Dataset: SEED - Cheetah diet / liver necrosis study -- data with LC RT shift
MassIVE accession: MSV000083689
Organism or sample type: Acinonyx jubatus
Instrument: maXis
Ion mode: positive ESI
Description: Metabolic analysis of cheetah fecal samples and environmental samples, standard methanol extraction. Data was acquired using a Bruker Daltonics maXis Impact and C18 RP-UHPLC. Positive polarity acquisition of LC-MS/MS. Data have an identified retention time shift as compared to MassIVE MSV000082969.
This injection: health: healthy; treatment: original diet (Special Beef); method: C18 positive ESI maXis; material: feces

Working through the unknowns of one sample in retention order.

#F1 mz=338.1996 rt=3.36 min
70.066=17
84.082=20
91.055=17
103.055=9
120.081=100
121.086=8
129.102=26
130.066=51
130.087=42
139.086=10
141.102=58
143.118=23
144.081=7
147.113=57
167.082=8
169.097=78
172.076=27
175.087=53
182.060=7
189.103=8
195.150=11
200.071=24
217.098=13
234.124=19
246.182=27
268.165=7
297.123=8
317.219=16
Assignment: Low-mass fragments fit 144.081 C10H10N+, 143.118 C7H15N2O+, 141.102 C7H13N2O+, 130.087 C6H12NO2+, 130.066 C9H8N+, 129.102 C6H13N2O+, 120.081 C8H10N+, 103.055 C8H7+, 91.055 C7H7+, 70.066 C4H8N+.

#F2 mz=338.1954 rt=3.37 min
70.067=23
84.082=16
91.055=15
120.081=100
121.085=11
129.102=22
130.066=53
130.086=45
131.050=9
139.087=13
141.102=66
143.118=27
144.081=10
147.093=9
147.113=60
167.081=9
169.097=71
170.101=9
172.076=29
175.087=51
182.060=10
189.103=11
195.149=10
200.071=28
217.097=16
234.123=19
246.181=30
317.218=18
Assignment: Low-mass fragments fit 147.113 C6H15N2O2+, 144.081 C10H10N+, 143.118 C7H15N2O+, 141.102 C7H13N2O+, 139.087 C7H11N2O+, 130.086 C6H12NO2+, 130.066 C9H8N+, 120.081 C8H10N+.

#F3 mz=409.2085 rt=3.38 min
84.082=9 C5H10N+
86.097=42 C5H12N+
110.072=10 C5H8N3+
115.050=7 C4H7N2O2+
116.070=8 C5H10NO2+
119.051=11
120.082=19 C8H10N+
129.101=13
136.075=37 C6H8N4+•
138.094=14
139.087=8 C7H11N2O+
141.102=25 C7H13N2O+
147.115=8
155.118=47 C8H15N2O+
158.101=8
165.055=14 C9H9O3+
166.087=13 C9H12NO2+
169.097=7 C8H13N2O2+
173.129=12 C8H17N2O2+
175.089=8
183.112=43
200.140=100 C9H18N3O2+
201.143=11
203.122=9
211.107=13
220.063=9
230.141=10 C14H18N2O+•
323.199=9
Assignment: Tentatively Asn-Leu-Tyr, CC(C)CC(NC(=O)C(N)CC(N)=O)C(=O)NC(Cc1ccc(O)cc1)C(=O)O or a related isomer (C19H28N4O6, [M+H]+). Class: Polypeptides. Confidence 0.52.
Chance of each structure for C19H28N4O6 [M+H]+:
- Asn-Leu-Tyr, CC(C)CC(NC(=O)C(N)CC(N)=O)C(=O)NC(Cc1ccc(O)cc1)C(=O)O (0.15)
- Asn-Ile-Tyr, CCC(C)C(NC(=O)C(N)CC(N)=O)C(=O)NC(Cc1ccc(O)cc1)C(=O)O (0.07)
- not listed (0.78)

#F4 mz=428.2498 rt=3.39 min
70.067=3
72.081=11 C4H10N+
84.082=2
86.098=5 C5H12N+
102.056=2
110.073=2
116.071=21 C5H10NO2+
120.082=2
129.103=100 C6H13N2O+
130.105=12
136.075=2
147.113=3
155.082=5 C7H11N2O2+
157.097=78 C7H13N2O2+
158.100=6
169.098=3
183.150=6 C10H19N2O+
211.144=4
213.124=5 C10H17N2O3+
214.119=57 C9H16N3O3+
215.135=8
226.158=3
244.166=7 C11H22N3O3+
254.152=2
267.181=6
285.192=17 C13H25N4O3+
286.195=4
369.176=5
Assignment: Tentatively CC(C)C(NC(=O)CN)C(=O)NCC(=O)NC(C(=O)N1CCCC1C(=O)O)C(C)C or a related isomer (C19H33N5O6, [M+H]+). Class: Polypeptides. Confidence 0.60.
Chance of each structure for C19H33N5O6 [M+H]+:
- CC(C)C(NC(=O)CN)C(=O)NCC(=O)NC(C(=O)N1CCCC1C(=O)O)C(C)C (0.60)
- not listed (0.40)

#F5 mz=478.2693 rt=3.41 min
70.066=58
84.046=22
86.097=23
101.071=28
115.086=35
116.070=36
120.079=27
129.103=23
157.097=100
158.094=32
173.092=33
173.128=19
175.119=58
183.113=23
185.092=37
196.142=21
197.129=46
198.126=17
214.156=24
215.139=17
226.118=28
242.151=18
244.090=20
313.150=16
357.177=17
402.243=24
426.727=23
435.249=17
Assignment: Low-mass fragments fit 173.092 C7H13N2O3+, 129.103 C6H13N2O+, 101.071 C4H9N2O+.

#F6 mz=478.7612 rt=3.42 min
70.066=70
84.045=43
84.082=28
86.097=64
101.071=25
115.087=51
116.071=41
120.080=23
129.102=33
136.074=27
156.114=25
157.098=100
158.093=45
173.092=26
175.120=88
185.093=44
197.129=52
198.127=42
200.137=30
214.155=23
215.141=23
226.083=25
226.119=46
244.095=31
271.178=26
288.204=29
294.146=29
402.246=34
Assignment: Low-mass fragments fit 158.093 C6H12N3O2+, 157.098 C7H13N2O2+, 156.114 C7H14N3O+, 116.071 C5H10NO2+, 115.087 C5H11N2O+, 101.071 C4H9N2O+.

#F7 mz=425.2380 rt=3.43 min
70.066=16
72.083=10
84.081=5 C5H10N+
86.097=11 C5H12N+
87.056=4
101.072=4
102.057=4
110.072=23 C5H8N3+
115.052=4
116.072=34 C5H10NO2+
120.082=9 C8H10N+
127.086=5
129.066=5 C5H9N2O2+
129.103=34 C6H13N2O+
130.087=5 C6H12NO2+
136.076=9 C8H10NO+
150.068=4
157.097=19 C7H13N2O2+
171.114=5 C8H15N2O2+
175.123=6 C11H15N2+
211.143=4
213.123=100 C10H17N2O3+
214.123=26 C14H16NO+
215.121=4
226.157=5
244.165=16
254.147=4
296.139=6
Assignment: Ion formula probably C20H33N4O6+. A better scan would help confirm this. Confidence 0.75.

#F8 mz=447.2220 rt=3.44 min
72.083=4
86.097=12 C5H12N+
110.072=8 C5H8N3+
116.073=8
120.081=11 C8H10N+
129.103=17 C6H13N2O+
130.085=6
136.075=6 C8H10NO+
138.055=11 C7H8NO2+
155.082=7 C7H11N2O2+
167.085=4
173.093=5 C7H13N2O3+
183.110=4 C7H16N2NaO2+
199.109=5
201.125=18 C12H18NaO+
207.112=9 C9H16N2NaO2+
215.141=6 C13H20NaO+
217.156=4 C13H22NaO+
227.175=5 C12H23N2O2+
229.115=5 C5H17N4O6+
235.107=13 C10H16N2NaO3+
236.111=4
237.128=4 C17H17O+
243.137=5 C14H17N3O+•
253.114=25 C7H17N4O6+
350.168=48 C15H25N3NaO5+ loss of C5H7NO
351.173=13
447.222=100 C20H32N4NaO6+ (precursor)
Assignment: Ion C20H32N4NaO6+, likely [M+Na]+ of C20H32N4O6; structure open. A better scan would help confirm this. Confidence 0.79.

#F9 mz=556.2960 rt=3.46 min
70.067=21
84.080=7 C5H10N+
86.095=6
115.087=6 C5H11N2O+
116.071=18 C5H10NO2+
120.083=8
129.104=8
134.061=9 C8H8NO+
136.073=8
143.082=6 C6H11N2O2+
147.077=12 C5H11N2O3+
155.079=12
157.135=5
162.054=30
173.092=19 C7H13N2O3+
187.106=6
201.124=7 C9H17N2O3+
209.094=15 C13H11N3+•
211.145=6 C11H19N2O2+
213.123=100 C10H17N2O3+
214.124=11
215.139=6 C10H19N2O3+
227.102=22 C10H15N2O4+
229.114=6
231.111=8
245.114=6 C10H17N2O5+
261.122=8
320.125=6 C15H18N3O5+
Assignment: Ion C25H42N5O9+, likely [M+H]+ of C25H41N5O9; structure open. A better scan would help confirm this. Confidence 0.88.
Chance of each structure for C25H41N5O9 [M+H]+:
- CC(=O)NC(C(=O)NC(C(=O)NC(C(=O)N1CCCC1C(=O)N1CCCC1C(=O)O)C(C)C)C(C)O)C(C)O (in silico) (0.17)
- not listed (0.83)

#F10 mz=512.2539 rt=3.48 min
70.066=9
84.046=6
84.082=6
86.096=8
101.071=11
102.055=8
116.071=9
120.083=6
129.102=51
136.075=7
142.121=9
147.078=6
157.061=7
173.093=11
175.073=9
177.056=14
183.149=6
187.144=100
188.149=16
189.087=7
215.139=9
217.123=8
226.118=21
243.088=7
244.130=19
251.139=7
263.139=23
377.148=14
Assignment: Low-mass fragments fit 157.061 C6H9N2O3+, 129.102 C6H13N2O+, 116.071 C5H10NO2+, 102.055 C4H8NO2+, 101.071 C4H9N2O+, 70.066 C4H8N+.

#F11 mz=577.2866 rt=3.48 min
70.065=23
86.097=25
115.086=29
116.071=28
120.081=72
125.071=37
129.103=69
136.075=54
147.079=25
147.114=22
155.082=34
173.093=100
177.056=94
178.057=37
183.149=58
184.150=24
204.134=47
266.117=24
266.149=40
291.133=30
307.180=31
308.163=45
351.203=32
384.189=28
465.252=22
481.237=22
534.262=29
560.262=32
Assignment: Precursor loses NH3 to 560.262. Low-mass fragments fit 155.082 C7H11N2O2+, 125.071 C6H9N2O+, 120.081 C8H10N+, 116.071 C5H10NO2+, 115.086 C5H11N2O+, 86.097 C5H12N+, 70.065 C4H8N+.

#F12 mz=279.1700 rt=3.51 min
84.081=4 C5H10N+
89.039=3
98.975=5
103.054=10 C8H7+
110.073=2
110.976=4
117.034=5 C8H5O+
119.088=2
120.081=100 C8H10N+
121.083=8
124.991=3
130.087=2
145.028=12 C9H5O2+
146.033=2
146.061=3
149.060=3
158.996=5
170.995=5
177.055=11 C10H9O3+
179.022=2
261.027=4
Assignment: Tentatively 2-[[(2S)-2-amino-3-phenylpropanoyl]amino]hexanoic acid, CCCCC(NC(=O)C(N)Cc1ccccc1)C(=O)O or a related isomer (C15H22N2O3, [M+H]+). Class: Carboxylic acids and derivatives. Confidence 0.52.

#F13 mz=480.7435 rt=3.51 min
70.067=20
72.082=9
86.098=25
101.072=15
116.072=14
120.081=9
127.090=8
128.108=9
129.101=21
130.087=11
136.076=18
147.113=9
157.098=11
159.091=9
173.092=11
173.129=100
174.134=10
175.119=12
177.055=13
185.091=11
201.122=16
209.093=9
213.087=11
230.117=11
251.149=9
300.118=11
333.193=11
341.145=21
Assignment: Low-mass fragments fit 173.129 C8H17N2O2+, 173.092 C7H13N2O3+, 147.113 C6H15N2O2+, 136.076 C8H10NO+, 130.087 C6H12NO2+, 128.108 C7H14NO+, 120.081 C8H10N+.

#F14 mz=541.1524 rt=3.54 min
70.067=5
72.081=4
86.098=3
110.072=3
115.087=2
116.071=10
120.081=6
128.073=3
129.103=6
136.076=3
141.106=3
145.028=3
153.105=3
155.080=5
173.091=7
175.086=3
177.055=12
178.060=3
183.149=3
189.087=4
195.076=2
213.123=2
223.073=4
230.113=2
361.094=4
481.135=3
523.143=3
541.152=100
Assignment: Precursor loses H2O to 523.143. Low-mass fragments fit 136.076 C8H10NO+, 120.081 C8H10N+, 116.071 C5H10NO2+, 115.087 C5H11N2O+, 110.072 C5H8N3+, 72.081 C4H10N+.

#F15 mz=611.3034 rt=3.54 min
70.066=24
86.098=15
115.087=32 C5H11N2O+
116.071=24 C5H10NO2+
129.104=34
136.076=80 C8H10NO+
143.082=43 C6H11N2O2+
145.027=15
155.081=29 C7H11N2O2+
173.093=33 C7H13N2O3+
177.054=100 C8H7N3O2+•
178.058=23
187.108=19 C8H15N2O3+
212.104=21 C9H14N3O3+
213.119=16 C5H17N4O5+
223.109=33 C11H15N2O3+
230.115=19 C9H16N3O4+
251.101=36
261.124=20 C14H17N2O3+
281.127=32
295.166=33 C15H23N2O4+
299.134=19 C11H23O9+
309.096=25 C11H13N6O5+
320.126=22 C15H18N3O5+
434.204=20
441.138=19 C16H21N6O9+
462.195=18
553.156=16
Assignment: Ion C27H43N6O10+, likely [M+H]+ of C27H42N6O10; structure open. Class: Polypeptides. Confidence 0.88.

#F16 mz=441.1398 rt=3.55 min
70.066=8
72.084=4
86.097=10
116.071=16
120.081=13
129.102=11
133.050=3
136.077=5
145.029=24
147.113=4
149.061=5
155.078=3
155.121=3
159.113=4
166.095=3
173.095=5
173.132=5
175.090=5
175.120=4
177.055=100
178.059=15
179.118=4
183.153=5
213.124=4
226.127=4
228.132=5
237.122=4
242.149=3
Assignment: Low-mass fragments fit 173.132 C13H17+, 120.081 C8H10N+, 116.071 C5H10NO2+, 70.066 C4H8N+.

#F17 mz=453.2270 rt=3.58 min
70.066=10 C4H8N+
72.082=7
85.030=41
86.098=10
110.071=7
116.070=10 C5H10NO2+
120.082=17 C8H10N+
121.102=14 C9H13+
126.023=68 C2H8NO3S+
136.075=11 C8H10NO+
139.112=36 C9H15O+
144.102=15 C7H14NO2+
155.085=7
157.122=7 C9H17O2+
159.113=19 C7H15N2O2+
162.114=8
166.087=19 C9H12NO2+
185.117=35 C10H17O3+
203.128=30 C10H19O4+
241.143=12
269.138=10
274.110=24
287.145=9 C9H23N2O8+
292.121=11 C12H22NO5S+
327.230=16
328.212=100 C17H30NO5+
329.215=24
453.227=82 C19H37N2O8S+ (precursor)
Assignment: Ion C19H37N2O8S+, likely [M+H]+ of C19H36N2O8S; structure open. Confidence 0.88.
Chance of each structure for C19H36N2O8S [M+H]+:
- C[N+](C)(C)CC(CC(=O)[O-])OC(=O)CCCCCCCCC(=O)NCCS(=O)(=O)O (in silico) (0.21)
- not listed (0.79)

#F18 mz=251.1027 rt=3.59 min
88.040=4 C3H6NO2+
94.066=9 C6H8N+ (*c1ccccc1N)
99.008=7 C4H3O3+
104.050=3
118.065=7 C8H8N+
120.045=15 C7H6NO+ (*C(=O)c1ccccc1N)
121.049=2
128.051=5
132.045=12 C8H6NO+
136.075=5
146.060=100 C9H8NO+
147.063=11
148.067=2
150.055=7 C8H8NO2+
174.055=30 C10H8NO2+ loss of C2H7NO2
192.067=5 C10H10NO3+ (*C(CC(=O)c1ccccc1N)C(=O)O)
Assignment: Likely 2-acetamido-4-(2-aminophenyl)-4-oxobutanoic acid, CC(=O)NC(CC(=O)c1ccccc1N)C(=O)O (C12H14N2O4, [M+H]+). Class: Organooxygen compounds. Confidence 0.85.
Chance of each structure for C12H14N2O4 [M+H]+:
- 2-acetamido-4-(2-aminophenyl)-4-oxobutanoic acid, CC(=O)NC(CC(=O)c1ccccc1N)C(=O)O (0.85)
- not listed (0.15)

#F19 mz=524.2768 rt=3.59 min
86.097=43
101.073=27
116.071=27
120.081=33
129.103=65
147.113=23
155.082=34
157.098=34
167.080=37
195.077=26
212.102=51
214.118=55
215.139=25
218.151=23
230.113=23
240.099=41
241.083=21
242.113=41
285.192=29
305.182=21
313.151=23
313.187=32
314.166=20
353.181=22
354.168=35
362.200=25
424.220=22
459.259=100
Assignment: Low-mass fragments fit 157.098 C7H13N2O2+, 155.082 C7H11N2O2+, 147.113 C6H15N2O2+, 129.103 C6H13N2O+, 120.081 C8H10N+, 116.071 C5H10NO2+.
